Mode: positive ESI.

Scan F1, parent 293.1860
>30% at m/z 293.1857 [precursor]; 206.1187 [C12H16NO2+ loss of C4H9NO].
10-30% at m/z 257.2432; 195.0205; 147.0418.
<10% at m/z 266.9196; 215.1285; 205.1054; 190.0305; 169.1015 [C13H13+]; 149.0693; 107.0484 [C7H7O+]; 105.0705 [C8H9+]; 95.0839.
Call: C16H25N2O3+; most likely C16H24N2O3 as [M+H]+. No structure assigned. Observed at 1.0 min.

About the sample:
Sample origin: Homo sapiens
Instrument: impact
Extract: ethanol-water (9:1)
Method: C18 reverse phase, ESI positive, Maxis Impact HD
Time: day 18
Clinical group: healthy
Material: feces
Project: Malawi Legume Study
MassIVE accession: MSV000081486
